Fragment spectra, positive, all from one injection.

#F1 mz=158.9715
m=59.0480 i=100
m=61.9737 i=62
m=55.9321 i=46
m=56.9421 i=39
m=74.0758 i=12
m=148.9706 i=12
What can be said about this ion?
Reads as inorganic or metal-containing ion. This scan alone may not settle the call. (p = 0.76). RT = 1351 s Energy setting: 20.

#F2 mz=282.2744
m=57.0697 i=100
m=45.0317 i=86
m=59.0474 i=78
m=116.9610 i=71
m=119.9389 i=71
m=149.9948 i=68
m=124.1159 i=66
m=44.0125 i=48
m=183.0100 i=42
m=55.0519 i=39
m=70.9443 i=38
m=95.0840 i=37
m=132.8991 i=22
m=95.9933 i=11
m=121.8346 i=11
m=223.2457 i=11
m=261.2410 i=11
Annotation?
Best ion formula, uncertain: C18H36NO+. This scan alone may not settle the call. Some main peaks are unassigned, so the spectrum may be mixed. RT = 1351 s Energy setting: 20.

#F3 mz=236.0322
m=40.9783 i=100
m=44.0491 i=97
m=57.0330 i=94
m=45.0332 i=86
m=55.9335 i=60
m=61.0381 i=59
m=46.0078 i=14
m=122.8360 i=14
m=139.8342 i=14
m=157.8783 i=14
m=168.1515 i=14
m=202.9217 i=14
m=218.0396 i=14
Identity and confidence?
By mass alone: 57.0330 C3H5O+, 45.0332 C2H5O+, 44.0491 C2H6N+. RT = 1351 s Energy setting: 20.

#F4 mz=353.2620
m=43.0532 i=100 (C3H7+)
m=73.0279 i=76 (C3H5O2+)
m=143.0339 i=58 (C6H7O4+)
m=46.0643 i=53
m=45.0321 i=49 (C2H5O+)
m=55.9348 i=43
m=258.8920 i=38
m=230.8853 i=30
m=86.0378 i=9
m=340.0128 i=9
Identity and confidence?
Best ion formula, uncertain: C21H37O4+. This ion alone may not settle the call. (p = 0.74). RT = 1352 s Energy setting: 20.

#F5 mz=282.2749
m=45.0336 i=100 (C2H5O+)
m=55.0553 i=68 (C4H7+)
m=142.9686 i=46
m=43.0537 i=44 (C3H7+)
m=97.1007 i=41 (C7H13+)
m=83.0848 i=39 (C6H11+)
m=161.9792 i=35
m=95.0854 i=34 (C7H11+)
m=101.9313 i=32
m=149.9931 i=23
m=100.9279 i=21
m=178.9689 i=19
m=151.1453 i=8
m=122.8952 i=6
m=204.1168 i=6
m=273.2600 i=6
Best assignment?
Best ion formula, uncertain: C18H36NO+. This scan alone may not settle the call. (p = 0.71). RT = 1352 s Energy setting: 20.

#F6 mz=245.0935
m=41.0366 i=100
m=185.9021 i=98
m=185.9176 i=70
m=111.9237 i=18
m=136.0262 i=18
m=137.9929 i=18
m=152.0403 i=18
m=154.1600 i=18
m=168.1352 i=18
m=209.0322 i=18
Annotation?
By mass alone: 41.0366 C3H5+. The spectrum may be mixed. RT = 1352 s Energy setting: 20.

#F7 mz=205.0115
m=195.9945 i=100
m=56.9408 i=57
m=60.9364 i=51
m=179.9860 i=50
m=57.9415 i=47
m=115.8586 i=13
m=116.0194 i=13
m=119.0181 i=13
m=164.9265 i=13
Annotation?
Reads as inorganic or metal-containing ion. (p = 0.65). RT = 1352 s Energy setting: 20.

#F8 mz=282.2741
m=45.0326 i=100 (C2H5O+)
m=157.9636 i=20
m=57.0684 i=18 (C4H9+)
m=97.0990 i=16 (C7H13+)
m=116.9558 i=15
m=161.1301 i=14
m=133.0838 i=12
m=279.0583 i=11
m=163.9676 i=8
m=43.0532 i=5 (C3H7+)
Best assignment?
Best ion formula, uncertain: C18H36NO+. This scan alone may not settle the call. (p = 0.71). RT = 1352 s Energy setting: 20.

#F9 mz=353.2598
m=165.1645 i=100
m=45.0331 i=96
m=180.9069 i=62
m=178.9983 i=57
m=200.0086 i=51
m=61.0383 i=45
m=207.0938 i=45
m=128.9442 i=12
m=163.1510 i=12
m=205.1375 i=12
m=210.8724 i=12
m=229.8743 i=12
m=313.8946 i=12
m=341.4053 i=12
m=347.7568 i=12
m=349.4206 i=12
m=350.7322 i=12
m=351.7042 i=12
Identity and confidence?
By mass alone: 165.1645 C12H21+, 45.0331 C2H5O+. RT = 1352 s Energy setting: 20.

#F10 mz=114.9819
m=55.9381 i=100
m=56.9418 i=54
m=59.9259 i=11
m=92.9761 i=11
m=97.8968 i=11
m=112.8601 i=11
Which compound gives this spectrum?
Reads as inorganic or metal-containing ion. (p = 0.65). RT = 1352 s Energy setting: 20.

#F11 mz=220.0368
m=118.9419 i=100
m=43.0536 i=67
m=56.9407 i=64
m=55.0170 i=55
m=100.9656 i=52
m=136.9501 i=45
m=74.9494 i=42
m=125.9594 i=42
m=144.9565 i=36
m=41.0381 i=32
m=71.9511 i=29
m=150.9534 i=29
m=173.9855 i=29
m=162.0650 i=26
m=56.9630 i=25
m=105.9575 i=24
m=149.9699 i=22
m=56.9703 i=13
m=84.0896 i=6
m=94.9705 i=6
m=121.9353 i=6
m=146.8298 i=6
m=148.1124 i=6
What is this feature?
Reads as inorganic or metal-containing ion. (p = 0.65). RT = 1352 s Energy setting: 20.

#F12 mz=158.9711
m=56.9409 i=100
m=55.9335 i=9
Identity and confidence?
Reads as inorganic or metal-containing ion. (p = 0.65). RT = 1352 s Energy setting: 20.

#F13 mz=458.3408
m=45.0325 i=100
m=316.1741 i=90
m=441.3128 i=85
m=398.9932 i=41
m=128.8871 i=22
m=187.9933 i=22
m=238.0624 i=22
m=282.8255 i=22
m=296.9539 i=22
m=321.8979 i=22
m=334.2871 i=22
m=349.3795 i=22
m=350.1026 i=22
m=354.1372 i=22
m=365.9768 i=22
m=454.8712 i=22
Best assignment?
Precursor loses NH3 to 441.3128. By mass alone: 45.0325 C2H5O+. RT = 1353 s Energy setting: 20.

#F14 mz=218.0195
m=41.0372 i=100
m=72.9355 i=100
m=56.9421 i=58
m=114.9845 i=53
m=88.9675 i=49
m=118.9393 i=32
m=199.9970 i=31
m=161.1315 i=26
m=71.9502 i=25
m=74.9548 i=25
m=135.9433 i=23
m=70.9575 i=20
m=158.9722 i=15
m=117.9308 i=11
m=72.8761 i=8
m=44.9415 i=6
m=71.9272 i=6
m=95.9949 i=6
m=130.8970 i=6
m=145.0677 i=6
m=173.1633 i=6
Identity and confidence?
Reads as inorganic or metal-containing ion. (p = 0.65). RT = 1353 s Energy setting: 20.

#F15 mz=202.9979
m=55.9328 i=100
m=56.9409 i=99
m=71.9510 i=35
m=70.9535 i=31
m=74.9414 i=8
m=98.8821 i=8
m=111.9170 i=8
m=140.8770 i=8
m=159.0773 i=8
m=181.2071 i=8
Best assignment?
Reads as inorganic or metal-containing ion. (p = 0.80). RT = 1353 s Energy setting: 20.

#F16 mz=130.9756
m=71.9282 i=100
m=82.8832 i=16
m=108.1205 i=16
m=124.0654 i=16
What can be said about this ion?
Reads as inorganic or metal-containing ion. (p = 0.65). RT = 1353 s Energy setting: 20.

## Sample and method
Source: Homo sapiens
Acquired on: Bruker TIMS tof MS
Study design: Evaluates filter aided sample preparation (FASP) as a way to isolate both protein and metabolite fractions from one urine sample. Metabolite profiles of FASP filtrate and FASP residue (concentrate) are compared with untreated raw urine by LC-MS.
This injection: extract: untreated raw urine; material: urine; factor: Metabolite peak Area; chromatography: Reversed phase; Bruker Intensity Solo 1.8 C18-2 (2.1 × 100 mm 1.8 μm 90 Å); sample source: Urine
Dataset: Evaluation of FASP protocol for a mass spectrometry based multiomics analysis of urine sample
